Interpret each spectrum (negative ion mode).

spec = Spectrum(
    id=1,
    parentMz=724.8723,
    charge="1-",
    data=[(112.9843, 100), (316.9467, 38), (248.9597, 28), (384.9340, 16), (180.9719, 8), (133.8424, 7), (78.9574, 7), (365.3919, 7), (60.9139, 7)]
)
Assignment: Likely salt cluster ion: C11H7O18F6Na8-. (p = 0.87). It comes off at 9.6 min. Energy setting: 40.

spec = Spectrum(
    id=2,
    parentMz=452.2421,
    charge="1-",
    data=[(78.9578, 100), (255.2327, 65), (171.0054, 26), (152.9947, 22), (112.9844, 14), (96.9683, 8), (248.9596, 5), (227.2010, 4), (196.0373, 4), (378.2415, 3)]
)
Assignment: Tentative composition C20H39NO8P-. (p = 0.55) The spectrum may be mixed. It comes off at 9.7 min. Energy setting: 40.
Peak formulas, by exact mass: 255.2327 C16H31O2- | 227.2010 C14H27O2- | 196.0373 C5H11NO5P- | 171.0054 C3H8O6P- | 152.9947 C3H6O5P- | 96.9683 H2O4P- | 78.9578 O3P-

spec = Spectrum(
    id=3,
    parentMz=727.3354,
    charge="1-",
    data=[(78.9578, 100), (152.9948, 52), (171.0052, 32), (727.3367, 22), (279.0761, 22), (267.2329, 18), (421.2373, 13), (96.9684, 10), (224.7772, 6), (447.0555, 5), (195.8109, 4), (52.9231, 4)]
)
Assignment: Formula candidates: C32H56O16P- (86% of fragment height). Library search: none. It comes off at 9.7 min. Energy setting: 40.

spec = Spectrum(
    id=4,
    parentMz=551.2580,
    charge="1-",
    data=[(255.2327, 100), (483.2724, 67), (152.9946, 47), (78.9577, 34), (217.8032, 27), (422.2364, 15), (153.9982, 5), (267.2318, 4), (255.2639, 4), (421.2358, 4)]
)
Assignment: C23H45NaO11P-; most likely C22H45O9P as [M-H+HCOONa]-. No structure assigned. This ion alone may not settle the call. (p = 0.72). It comes off at 9.7 min. Energy setting: 40.
Peak formulas, by exact mass: 483.2724 C22H44O9P- loss of CHNaO2 | 267.2318 C17H31O2- | 255.2327 C16H31O2- | 78.9577 O3P-

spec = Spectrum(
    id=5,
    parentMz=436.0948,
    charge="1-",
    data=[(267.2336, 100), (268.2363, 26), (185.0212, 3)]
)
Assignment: Likely multiply charged ion. This ion alone may not settle the call. (p = 0.90) The spectrum may be mixed. It comes off at 9.8 min. Energy setting: 40.

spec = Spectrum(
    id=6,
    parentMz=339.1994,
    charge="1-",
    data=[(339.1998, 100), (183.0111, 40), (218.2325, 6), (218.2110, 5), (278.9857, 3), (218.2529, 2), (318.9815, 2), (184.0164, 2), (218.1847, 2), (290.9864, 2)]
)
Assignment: Tentative composition C19H31O3S-. (p = 0.52). It comes off at 9.8 min. Energy setting: 40.
Peak formulas, by exact mass: 339.1998 C19H31O3S- precursor | 183.0111 C8H7O3S-
Structure candidates for C19H32O3S [M-H]-, most likely first: 4-tridecylbenzenesulfonic acid, CCCCCCCCCCCCCc1ccc(S(=O)(=O)O)cc1 (10%) | 4-tridecan-3-ylbenzenesulfonic acid, CCCCCCCCCCC(CC)c1ccc(S(=O)(=O)O)cc1 (4%) | 4-(5-methyldodecan-3-yl)benzenesulfonic acid, CCCCCCCC(C)CC(CC)c1ccc(S(=O)(=O)O)cc1 (3%) | other (83%)

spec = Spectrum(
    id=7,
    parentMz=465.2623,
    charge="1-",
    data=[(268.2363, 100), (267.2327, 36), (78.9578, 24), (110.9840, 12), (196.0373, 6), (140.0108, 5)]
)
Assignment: Tentative composition C22H42O8P-. This ion alone may not settle the call. The spectrum may be mixed. It comes off at 10.0 min. Energy setting: 40.

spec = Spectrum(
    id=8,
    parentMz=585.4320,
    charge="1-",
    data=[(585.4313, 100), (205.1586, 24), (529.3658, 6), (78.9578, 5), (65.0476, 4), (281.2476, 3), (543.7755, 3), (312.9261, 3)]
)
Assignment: Precursor loses C4H8 to 529.3658. Formula candidates: C33H62O6P- (68% of fragment height). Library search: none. It comes off at 10.5 min. Energy setting: 40.

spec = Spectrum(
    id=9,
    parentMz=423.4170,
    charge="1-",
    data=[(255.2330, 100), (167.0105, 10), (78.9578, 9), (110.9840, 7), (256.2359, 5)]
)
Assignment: C28H55O2-; most likely C28H56O2 as [M-H]-. No structure assigned. Likely class: Fatty Acyls. This scan alone may not settle the call. (p = 0.93) The spectrum may be mixed. It comes off at 10.5 min. Energy setting: 40.
Peak formulas, by exact mass: 255.2330 C16H31O2-
Structure candidates for C28H56O2 [M-H]-, most likely first: octacosanoate, CCCCCCCCCCCCCCCCCCCCCCCCCCCC(=O)O (13%) | 3-hydroxyoctacosanal, CCCCCCCCCCCCCCCCCCCCCCCCCC(O)CC=O (4%) | 8-methylnonyl octadecanoate, CCCCCCCCCCCCCCCCCC(=O)OCCCCCCCC(C)C (3%) | other (80%)

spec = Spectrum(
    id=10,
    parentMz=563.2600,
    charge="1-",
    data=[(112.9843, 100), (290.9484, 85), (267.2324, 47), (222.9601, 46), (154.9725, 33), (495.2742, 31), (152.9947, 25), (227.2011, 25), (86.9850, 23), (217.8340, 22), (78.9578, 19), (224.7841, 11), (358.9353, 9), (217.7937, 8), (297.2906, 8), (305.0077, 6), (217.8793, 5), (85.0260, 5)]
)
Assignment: Tentative composition C24H45NaO11P-. This ion alone may not settle the call. (p = 0.82) The spectrum may be mixed. It comes off at 10.9 min. Energy setting: 40.
Peak formulas, by exact mass: 267.2324 C17H31O2- | 227.2011 C14H27O2- | 222.9601 C3H5NaO8P- | 112.9843 C2H2NaO4- | 85.0260 C2H6NaO2- | 78.9578 O3P-

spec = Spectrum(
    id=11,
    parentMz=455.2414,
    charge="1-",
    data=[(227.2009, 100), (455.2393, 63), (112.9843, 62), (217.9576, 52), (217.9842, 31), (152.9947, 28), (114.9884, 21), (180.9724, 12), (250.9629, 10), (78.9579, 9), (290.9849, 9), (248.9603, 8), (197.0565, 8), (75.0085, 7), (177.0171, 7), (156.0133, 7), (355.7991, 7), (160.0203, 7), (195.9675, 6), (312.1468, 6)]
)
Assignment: Tentative composition C20H40O9P-. The spectrum may be mixed. It comes off at 11.0 min. Energy setting: 40.

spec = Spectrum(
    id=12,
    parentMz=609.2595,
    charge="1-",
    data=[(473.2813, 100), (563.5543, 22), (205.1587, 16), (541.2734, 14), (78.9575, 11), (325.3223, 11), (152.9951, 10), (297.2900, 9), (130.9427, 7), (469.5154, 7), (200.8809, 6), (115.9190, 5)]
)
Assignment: Tentative composition C25H45F3O11P-. This ion alone may not settle the call. (p = 0.61) The spectrum may be mixed. It comes off at 11.1 min. Energy setting: 40.
Peak formulas, by exact mass: 473.2813 C22H44F2O6P- | 78.9575 O3P-

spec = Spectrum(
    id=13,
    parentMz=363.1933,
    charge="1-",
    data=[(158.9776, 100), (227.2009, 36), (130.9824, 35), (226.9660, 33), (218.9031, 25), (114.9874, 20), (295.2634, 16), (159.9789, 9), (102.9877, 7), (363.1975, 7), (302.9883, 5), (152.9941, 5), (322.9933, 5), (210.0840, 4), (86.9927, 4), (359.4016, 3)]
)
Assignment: Tentative composition C17H32O6P-. This ion alone may not settle the call. Some main peaks are unassigned, so the spectrum may be mixed. The spectrum may be mixed. It comes off at 11.1 min. Energy setting: 40.

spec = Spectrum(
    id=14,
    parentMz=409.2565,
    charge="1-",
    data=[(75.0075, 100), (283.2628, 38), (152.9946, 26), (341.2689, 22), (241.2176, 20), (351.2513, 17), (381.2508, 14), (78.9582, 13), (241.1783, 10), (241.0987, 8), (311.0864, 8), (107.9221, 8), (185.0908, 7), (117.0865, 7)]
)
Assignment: Tentative composition C23H37O6-. This ion alone may not settle the call. (p = 0.70). It comes off at 11.2 min. Energy setting: 40.
Peak formulas, by exact mass: 351.2513 C21H35O4- loss of C2H2O2 | 241.2176 C15H29O2- | 241.1783 C14H25O3- | 75.0075 C2H3O3-

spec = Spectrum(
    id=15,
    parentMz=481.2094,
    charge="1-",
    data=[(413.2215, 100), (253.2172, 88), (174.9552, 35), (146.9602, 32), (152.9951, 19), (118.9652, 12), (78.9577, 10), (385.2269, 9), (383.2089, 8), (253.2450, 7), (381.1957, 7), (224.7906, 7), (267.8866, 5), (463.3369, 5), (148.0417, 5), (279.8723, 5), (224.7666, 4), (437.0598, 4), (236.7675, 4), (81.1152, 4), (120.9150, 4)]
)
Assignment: Formula candidates: C23H34N2O7P- (69% of fragment height). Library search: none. The spectrum may be mixed. It comes off at 11.3 min. Energy setting: 40.

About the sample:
Species: Edwardsiella tarda
MS platform: Agilent 6470A
Preparation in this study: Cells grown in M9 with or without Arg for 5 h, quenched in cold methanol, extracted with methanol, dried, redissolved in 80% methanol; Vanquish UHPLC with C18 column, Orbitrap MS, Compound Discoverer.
Sample metadata: treatment: control (no arginine); material: Bacterial cells; time: 5 h; medium: M9 minimal medium; strain: ATCC 15947
Project: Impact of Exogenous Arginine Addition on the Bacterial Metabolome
